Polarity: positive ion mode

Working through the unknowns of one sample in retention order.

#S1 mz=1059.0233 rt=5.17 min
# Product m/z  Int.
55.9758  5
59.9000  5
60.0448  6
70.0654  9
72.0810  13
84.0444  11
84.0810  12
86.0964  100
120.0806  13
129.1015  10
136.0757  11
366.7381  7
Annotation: Small ions: 136.0757 C8H10NO+, 120.0806 C8H10N+, 86.0964 C5H12N+, 84.0810 C5H10N+, 84.0444 C4H6NO+, 72.0810 C4H10N+, 70.0654 C4H8N+, 60.0448 C2H6NO+.

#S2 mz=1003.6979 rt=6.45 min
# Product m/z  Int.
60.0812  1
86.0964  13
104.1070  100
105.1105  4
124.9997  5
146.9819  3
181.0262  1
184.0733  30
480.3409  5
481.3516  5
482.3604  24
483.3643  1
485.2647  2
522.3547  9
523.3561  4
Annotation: Small ions: 104.1070 C5H14NO+, 86.0964 C5H12N+.

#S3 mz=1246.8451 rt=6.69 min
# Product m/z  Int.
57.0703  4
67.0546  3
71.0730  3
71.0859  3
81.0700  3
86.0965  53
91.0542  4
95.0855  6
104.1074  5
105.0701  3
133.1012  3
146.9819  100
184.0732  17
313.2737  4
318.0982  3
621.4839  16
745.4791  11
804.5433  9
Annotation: Small ions: 104.1074 C5H14NO+, 95.0855 C7H11+, 86.0965 C5H12N+.

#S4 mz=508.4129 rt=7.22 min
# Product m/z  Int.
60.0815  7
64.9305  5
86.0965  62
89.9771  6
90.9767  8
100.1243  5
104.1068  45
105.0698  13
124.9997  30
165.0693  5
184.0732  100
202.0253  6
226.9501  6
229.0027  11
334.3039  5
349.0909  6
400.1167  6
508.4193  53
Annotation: Small ions: 105.0698 C8H9+, 104.1068 C5H14NO+, 86.0965 C5H12N+. Tentative formulas, best first: C27H59NO5P+, score 0.11.

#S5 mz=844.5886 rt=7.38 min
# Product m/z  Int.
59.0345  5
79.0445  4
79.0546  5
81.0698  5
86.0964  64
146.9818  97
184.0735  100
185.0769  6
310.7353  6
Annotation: Small ions: 86.0964 C5H12N+, 79.0546 C6H7+.

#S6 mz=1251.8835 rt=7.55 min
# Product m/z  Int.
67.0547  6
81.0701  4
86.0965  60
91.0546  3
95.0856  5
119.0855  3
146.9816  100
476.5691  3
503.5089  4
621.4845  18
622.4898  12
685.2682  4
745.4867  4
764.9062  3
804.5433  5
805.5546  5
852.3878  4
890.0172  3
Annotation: Small ions: 86.0965 C5H12N+, 67.0547 C5H7+.

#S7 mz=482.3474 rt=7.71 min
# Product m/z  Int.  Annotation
59.9164  3
67.0797  3
73.9316  3
76.0013  3
76.0670  3
90.0547  4
91.9278  15
98.0237  4
116.0339  6  C4H6NO3+
124.0752  5  C7H10NO+
184.0965  16  C9H14NO3+
188.0796  5
202.1073  100  C9H16NO4+
295.8053  4
320.1490  4
Annotation: Likely formula C27H47NO6 ([M+H]+, ion C27H48NO6+). (p = 0.90)

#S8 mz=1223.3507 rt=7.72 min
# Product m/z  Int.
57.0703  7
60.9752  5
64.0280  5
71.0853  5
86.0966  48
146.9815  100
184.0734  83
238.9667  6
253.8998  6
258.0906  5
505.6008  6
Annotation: Small ions: 86.0966 C5H12N+, 57.0703 C4H9+.

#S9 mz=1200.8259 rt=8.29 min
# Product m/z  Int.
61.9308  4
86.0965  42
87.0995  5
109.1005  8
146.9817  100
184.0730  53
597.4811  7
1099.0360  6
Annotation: Small ions: 109.1005 C8H13+, 86.0965 C5H12N+.
